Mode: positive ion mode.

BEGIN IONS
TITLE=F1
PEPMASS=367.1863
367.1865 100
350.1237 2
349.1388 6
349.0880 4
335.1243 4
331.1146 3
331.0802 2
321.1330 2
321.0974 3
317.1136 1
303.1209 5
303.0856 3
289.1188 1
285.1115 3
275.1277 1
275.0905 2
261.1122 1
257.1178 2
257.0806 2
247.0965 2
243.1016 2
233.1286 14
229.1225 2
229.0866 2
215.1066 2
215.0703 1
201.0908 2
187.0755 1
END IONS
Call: The ion is C18H27N2O6+. This ion alone may not settle the call. Elutes at 8.9 min.

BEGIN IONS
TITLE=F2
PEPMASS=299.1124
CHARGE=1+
283.0309 16
282.0977 18
281.1154 22
281.1001 59
281.0655 22
263.0914 55 C14H15O5+ loss of 2 H2O
253.1201 21
253.1069 41 C13H17O5+ loss of CH2O2
239.9844 100
235.0967 59 C13H15O4+ loss of CH2O2 + H2O
221.0815 28 C12H13O4+ loss of C2H6O3
219.1014 16 C13H15O3+ loss of CH4O4
217.0863 39 C13H13O3+ loss of CH6O4
207.1018 29 C12H15O3+ loss of C2H4O4
207.0654 17 C11H11O4+ loss of C3H8O3
193.0862 28 C11H13O3+
191.1065 24 C12H15O2+
189.0912 37 C12H13O2+
179.0703 19 C10H11O3+
175.0757 27 C11H11O2+
168.0355 25
165.0910 21 C10H13O2+
163.0756 26 C10H11O2+
161.0961 20 C11H13O+
161.0600 16 C10H9O2+
159.0681 30
147.0806 15 C10H11O+
145.1013 16 C11H13+
END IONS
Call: C14H19O7+; most likely C14H18O7 as [M+H]+. No structure assigned. Elutes at 8.9 min.

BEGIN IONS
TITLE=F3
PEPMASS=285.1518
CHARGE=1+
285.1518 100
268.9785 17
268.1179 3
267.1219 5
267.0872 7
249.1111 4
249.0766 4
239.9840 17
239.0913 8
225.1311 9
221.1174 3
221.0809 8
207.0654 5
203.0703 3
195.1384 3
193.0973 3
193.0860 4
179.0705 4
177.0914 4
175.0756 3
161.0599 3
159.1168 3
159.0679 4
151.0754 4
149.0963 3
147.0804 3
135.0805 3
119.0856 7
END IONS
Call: Precursor loses C2H4O2 to 225.1311. Small ions: 151.0754 C9H11O2+, 149.0963 C10H13O+, 135.0805 C9H11O+, 119.0856 C9H11+. Elutes at 9.2 min.

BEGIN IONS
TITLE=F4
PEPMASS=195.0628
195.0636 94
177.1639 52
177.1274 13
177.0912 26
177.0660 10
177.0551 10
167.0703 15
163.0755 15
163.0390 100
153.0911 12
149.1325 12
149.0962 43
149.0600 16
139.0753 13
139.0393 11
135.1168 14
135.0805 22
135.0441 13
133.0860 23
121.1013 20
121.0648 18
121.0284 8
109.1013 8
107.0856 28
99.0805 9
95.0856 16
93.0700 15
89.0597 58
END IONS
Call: The ion is C8H12NaO4+. This ion alone may not settle the call. Elutes at 9.8 min.

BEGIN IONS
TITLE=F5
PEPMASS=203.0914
185.0808 10 C9H13O4+ loss of H2O
185.0709 5
175.1115 7
175.0754 8
171.0654 14 C8H11O4+ loss of CH4O
167.1066 4
167.0703 7 C9H11O3+ loss of 2 H2O
161.0961 31
159.1169 5
157.1011 8
157.0860 14 C8H13O3+ loss of CH2O2
153.0547 66 C8H9O3+ loss of CH6O2
149.0965 4
147.1167 4
147.0808 5
143.0855 5
143.0705 14 C7H11O3+ loss of C2H4O2
139.0753 9 C8H11O2+ loss of CH2O2 + H2O
135.0441 20 C8H7O2+ loss of CH8O3
125.0961 5 C8H13O+ loss of CH2O4
125.0598 100 C7H9O2+ loss of C2H6O3
117.0547 10 C5H9O3+ loss of C4H6O2
115.0755 7 C6H11O2+ loss of C3H4O3
111.0441 29 C6H7O2+ loss of C3H8O3
107.0491 4 C7H7O+ loss of C2H8O4
97.0649 16 C6H9O+
81.0699 4
73.0648 6 C4H9O+
END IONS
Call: C9H15O5+; most likely C9H14O5 as [M+H]+. No structure assigned. Elutes at 9.9 min.

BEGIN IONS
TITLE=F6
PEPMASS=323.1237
323.1241 89 precursor
305.1523 12
305.1382 13
305.1150 24
305.1011 24
291.1353 23
291.0999 16
287.1266 14
277.1051 31
263.1400 23
259.1320 16
259.0965 29
249.1120 15 C14H17O4+ loss of CH2N2O2
245.0808 12 C14H13O4+ loss of CH6N2O2
231.1017 23 C14H15O3+ loss of CH4N2O3
217.0866 26 C13H13O3+
215.1070 12 C14H15O2+
213.0913 15 C14H13O2+
203.1066 15 C13H15O2+
189.0913 18 C12H13O2+
187.1119 16 C13H15O+
182.0813 35 C9H12NO3+
176.0919 100 C7H14NO4+
175.0753 12 C11H11O2+
173.0965 14 C12H13O+
144.0656 34 C6H10NO3+
120.0809 70 C8H10N+
116.0708 14 C5H10NO2+
END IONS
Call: Tentative composition C15H19N2O6+. The call may need more than this one scan. Elutes at 10.6 min.

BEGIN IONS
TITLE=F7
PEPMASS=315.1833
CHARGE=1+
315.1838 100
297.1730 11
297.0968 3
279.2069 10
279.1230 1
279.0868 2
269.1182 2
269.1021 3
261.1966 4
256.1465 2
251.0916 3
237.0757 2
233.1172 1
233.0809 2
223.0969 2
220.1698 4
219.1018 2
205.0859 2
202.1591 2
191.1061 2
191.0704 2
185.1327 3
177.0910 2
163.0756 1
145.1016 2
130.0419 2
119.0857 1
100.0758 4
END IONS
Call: Precursor loses H2O to 297.1730, HCl to 279.2069. Small ions: 145.1016 C11H13+, 119.0857 C9H11+, 100.0758 C5H10NO+. Candidate ion formulas, none certain: C16H28ClN2O2+ 0.09. Elutes at 10.6 min.

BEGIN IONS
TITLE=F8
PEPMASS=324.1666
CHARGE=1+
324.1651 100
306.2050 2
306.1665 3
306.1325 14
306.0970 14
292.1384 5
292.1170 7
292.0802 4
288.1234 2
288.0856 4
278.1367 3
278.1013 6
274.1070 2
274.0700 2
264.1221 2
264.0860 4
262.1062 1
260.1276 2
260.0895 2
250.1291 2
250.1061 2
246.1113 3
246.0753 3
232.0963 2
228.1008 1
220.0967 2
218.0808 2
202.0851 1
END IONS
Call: Reads as metal adduct ion. Elutes at 10.9 min.

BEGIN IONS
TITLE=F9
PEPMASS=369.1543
351.1449 70 C18H23O7+ loss of H2O
351.1053 100
337.1390 31
333.1315 54
333.0967 65
324.0232 60
323.1119 77 C16H19O7+ loss of C2H6O
315.1227 36 C18H19O5+ loss of 3 H2O
305.1375 60
305.1017 87 C16H17O6+ loss of C2H8O2
291.0852 48
287.1281 59 C17H19O4+ loss of CH6O4
287.0921 43 C16H15O5+ loss of C2H10O3
277.1065 50 C15H17O5+ loss of C3H8O3
273.0760 36 C15H13O5+ loss of C3H12O3
263.0917 35 C14H15O5+
261.1121 35 C15H17O4+
259.1328 34 C16H19O3+
259.0969 54 C15H15O4+
245.1173 36 C15H17O3+
245.0811 47
231.1021 34 C14H15O3+
227.1070 33 C15H15O2+
217.0861 48 C13H13O3+
201.0910 39 C13H13O2+
189.0913 39 C12H13O2+
175.0753 32 C11H11O2+
173.0962 32 C12H13O+
END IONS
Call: C18H25O8+; most likely C18H24O8 as [M+H]+. No structure assigned. Elutes at 11.0 min.

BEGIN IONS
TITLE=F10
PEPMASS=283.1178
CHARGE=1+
283.1173 85 precursor
265.1412 33
265.1200 25
265.1061 100
251.1036 24
251.0894 26
247.1333 29
247.0964 48 C14H15O4+ loss of 2 H2O
237.1126 76 C13H17O4+ loss of CH2O2
237.0763 32 C12H13O5+ loss of C2H6O
233.0806 27 C13H13O4+ loss of CH6O2
223.0968 47 C12H15O4+ loss of C2H4O2
221.1175 55 C13H17O3+ loss of CH2O3
219.1017 76 C13H15O3+ loss of CH2O2 + H2O
205.0863 62 C12H13O3+ loss of C2H6O3
203.1071 30 C13H15O2+ loss of CH4O4
201.0909 29 C13H13O2+ loss of CH6O4
191.1068 62 C12H15O2+ loss of C2H4O4
191.0709 36 C11H11O3+ loss of C3H8O3
187.0758 23 C12H11O2+ loss of C2H8O4
177.0912 61 C11H13O2+
175.1118 35 C12H15O+
163.0754 44 C10H11O2+
161.0964 28 C11H13O+
159.0806 35 C11H11O+
149.0962 64 C10H13O+
135.0805 26 C9H11O+
121.0649 37 C8H9O+
END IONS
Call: C14H19O6+; most likely C14H18O6 as [M+H]+. No structure assigned. Elutes at 11.2 min.

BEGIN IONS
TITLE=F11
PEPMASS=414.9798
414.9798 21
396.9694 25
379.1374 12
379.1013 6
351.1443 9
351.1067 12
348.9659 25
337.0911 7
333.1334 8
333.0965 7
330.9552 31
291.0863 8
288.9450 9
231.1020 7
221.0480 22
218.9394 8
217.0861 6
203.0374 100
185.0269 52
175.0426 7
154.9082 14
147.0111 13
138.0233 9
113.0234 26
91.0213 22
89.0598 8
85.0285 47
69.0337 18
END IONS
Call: Precursor loses H2O to 396.9694. Small ions: 113.0234 C5H5O3+, 89.0598 C4H9O2+, 85.0285 C4H5O2+, 69.0337 C4H5O+. Elutes at 11.2 min.

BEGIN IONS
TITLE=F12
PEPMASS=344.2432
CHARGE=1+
344.2434 100 precursor
327.1450 9
327.1088 9
326.1240 7
312.1426 4
312.1074 8
309.1330 14
309.0983 10
294.0972 5
291.1230 5
291.0854 4
284.1132 4
281.1379 4
281.1023 4
266.1033 4
263.1280 6
245.1168 4
235.0964 4
227.1434 4 C16H19O+
181.1055 5
180.1018 6 C10H14NO2+
137.0793 7
136.0759 12 C8H10NO+
123.1169 14 C9H15+
102.0915 77 C5H12NO+
86.0965 5 C5H12N+
84.0809 4 C5H10N+
81.0700 4 C6H9+
END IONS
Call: Tentative composition C18H34NO5+. The call may need more than this one scan. Elutes at 11.6 min.
Structure candidates for C18H33NO5 [M+H]+, most likely first: CC(C)OC(=O)CCC(=O)OCCN1C(C)(C)CC(O)CC1(C)C (in silico) 6% | COC(C)C(=O)CCC(=O)OCCN1C(C)(C)CC(O)CC1(C)C 4% | CCCOC(=O)CCC(=O)OCCN1C(C)(C)CC(O)CC1(C)C (in silico) 3% | something else 87%

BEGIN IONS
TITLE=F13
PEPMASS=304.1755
304.1751 7 precursor
286.1652 10 C14H24NO5+ loss of H2O
218.1391 5 C10H20NO4+ loss of C4H6O2
216.2588 1
200.1284 8 C10H18NO3+
182.1178 100 C10H16NO2+
150.0917 4 C9H12NO+
119.0493 1
114.0915 27 C6H12NO+
108.0808 2
105.0336 3
96.0808 1
87.0441 1
82.0652 5 C5H8N+
76.0361 1
END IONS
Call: C14H26NO6+; most likely C14H25NO6 as [M+H]+. No structure assigned. This scan alone may not settle the call. Elutes at 11.6 min.

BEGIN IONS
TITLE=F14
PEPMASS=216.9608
216.9610 11 precursor
199.0966 1
198.9503 100 C6H4BrN2O+ loss of H2O
173.0811 6
170.9552 1
167.0704 12
155.0704 5
139.0755 10
129.0548 1
121.0649 1
111.1169 3
111.0442 3
89.0597 1
69.0701 2
END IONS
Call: C6H6BrN2O2+; most likely C6H5BrN2O2 as [M+H]+. No structure assigned. Elutes at 11.9 min.
Structure candidates for C6H5BrN2O2 [M+H]+, most likely first: 2-amino-5-bromopyridine-3-carboxylic acid, Nc1ncc(Br)cc1C(=O)O 27% | something else 73%

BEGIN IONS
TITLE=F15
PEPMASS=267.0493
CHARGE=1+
267.0497 59 precursor
250.1076 4
249.1118 18
249.0863 8
235.0602 4
231.1013 7
221.9915 93 C10H9BrN+ loss of C2H7N
221.1175 15
221.0814 7
207.1024 9
207.0658 6
203.1069 8
193.0863 6
189.0915 8
189.0549 5
179.0709 4
175.1122 8
175.0757 5
161.0963 6
161.0602 4
151.0754 4
147.0806 6
143.0858 4 C11H11+
143.0733 8
133.1011 8 C10H13+
111.0442 4
107.0856 4
58.0654 100 C3H8N+
END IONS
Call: Tentatively 5-Bromo-DMT, CN(C)CCc1c[nH]c2ccc(Br)cc12 or a related isomer (C12H15BrN2, [M+H]+). Class: Indoles and derivatives. Elutes at 12.0 min.
Structure candidates for C12H15BrN2 [M+H]+, most likely first: 5-Bromo-DMT, CN(C)CCc1c[nH]c2ccc(Br)cc12 35% | 2-(6-bromo-1H-indol-3-yl)-N,N-dimethylethanamine, CN(C)CCc1c[nH]c2cc(Br)ccc12 5% | something else 60%

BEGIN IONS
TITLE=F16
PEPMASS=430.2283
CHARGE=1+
430.2243 45 precursor
413.2020 5 C17H33O11+ loss of NH3
413.1435 8
412.9033 9
395.1654 4
395.1328 18
381.1179 5
377.1599 4
377.1237 10
367.1387 5
363.1066 4
360.0300 5
349.1284 7
335.1141 5
317.1021 6
261.1123 4
249.1333 4
233.0807 4
191.0914 5 C8H15O5+
161.0811 12 C7H13O4+
156.1018 5 C8H14NO2+
147.1018 4
147.0652 6 C6H11O4+
133.0860 4 C6H13O3+
117.0547 100 C5H9O3+
103.0753 7 C5H11O2+
103.0391 40 C4H7O3+
59.0494 9 C3H7O+
END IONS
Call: Tentatively COC(=O)COCCOCCOCCOCCOCCOCCOCC(=O)O or a related isomer (C17H32O11, [M+NH4]+). Class: Carboxylic acids and derivatives. Elutes at 12.0 min.
Structure candidates for C17H32O11 [M+NH4]+, most likely first: COC(=O)COCCOCCOCCOCCOCCOCCOCC(=O)O 44% | something else 56%

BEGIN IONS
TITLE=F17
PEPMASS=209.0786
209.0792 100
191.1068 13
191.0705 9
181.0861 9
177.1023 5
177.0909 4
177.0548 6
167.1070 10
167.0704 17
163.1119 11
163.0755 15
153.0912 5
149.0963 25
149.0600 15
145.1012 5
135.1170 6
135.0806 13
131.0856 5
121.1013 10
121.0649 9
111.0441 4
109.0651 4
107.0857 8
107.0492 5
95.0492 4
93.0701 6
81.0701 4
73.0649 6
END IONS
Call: Tentative composition C9H14NaO4+. Elutes at 12.0 min.

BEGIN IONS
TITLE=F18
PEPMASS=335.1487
335.1482 100 precursor
317.1359 94
317.0998 47
303.1360 45
299.1272 37 C18H19O4+ loss of 2 H2O
289.1431 80 C17H21O4+ loss of CH2O2
289.1061 65
275.0897 30
271.1327 61 C17H19O3+ loss of CH2O2 + H2O
271.0963 41 C16H15O4+ loss of C2H8O2
261.1115 30 C15H17O4+ loss of C3H6O2
257.1165 34 C16H17O3+ loss of C2H6O3
257.0802 27 C15H13O4+ loss of C3H10O2
253.1220 26 C17H17O2+ loss of CH6O4
243.1382 41 C16H19O2+ loss of C2H4O4
243.1017 51 C15H15O3+ loss of C3H8O3
229.1224 52 C15H17O2+
229.0860 42 C14H13O3+
215.1068 42 C14H15O2+
215.0703 26 C13H11O3+
201.1275 26 C14H17O+
201.0911 46 C13H13O2+
196.0969 31
185.0964 28 C13H13O+
173.0962 36 C12H13O+
171.1169 27 C13H15+
164.0706 42
159.0805 26 C11H11O+
END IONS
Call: Tentative composition C18H23O6+. Elutes at 12.5 min.

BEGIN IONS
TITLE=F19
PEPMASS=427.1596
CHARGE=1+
409.1500 51 C20H25O9+ loss of H2O
391.1379 53 C20H23O8+ loss of 2 H2O
377.1225 38 C19H21O8+ loss of CH6O2
363.1438 65 C19H23O7+ loss of CH2O2 + H2O
363.1069 34 C18H19O8+ loss of C2H8O2
359.1130 27 C19H19O7+ loss of CH8O3
349.1272 44
349.0913 27 C17H17O8+ loss of C3H10O2
345.1330 51 C19H21O6+ loss of CH6O4
342.9728 53
335.1121 27 C17H19O7+ loss of C3H8O3
331.1180 63 C18H19O6+ loss of C2H8O4
317.1378 33 C18H21O5+
317.1021 39 C17H17O6+
313.1070 34 C18H17O5+
303.1234 37 C17H19O5+
299.1290 31 C18H19O4+
289.1082 28 C16H17O5+
285.1129 35 C17H17O4+
271.0964 39
257.1179 27 C16H17O3+
243.1021 30 C15H15O3+
229.0866 31 C14H13O3+
227.1065 27 C15H15O2+
217.0531 56
215.9253 29
199.0425 100
127.0392 37 C6H7O3+
END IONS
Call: Tentative composition C20H27O10+. Elutes at 12.5 min.

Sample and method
Listed for the study as a whole: Synechococcus, environmental samples
Instrument: Q Exactive HF
Preparation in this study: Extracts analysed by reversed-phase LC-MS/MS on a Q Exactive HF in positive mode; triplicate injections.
Method: positive mode LC-MS/MS, Q Exactive HF
Project: DOM Interlab-LCMS 2021 - Lab24
Keywords: InterLab Study, DOM
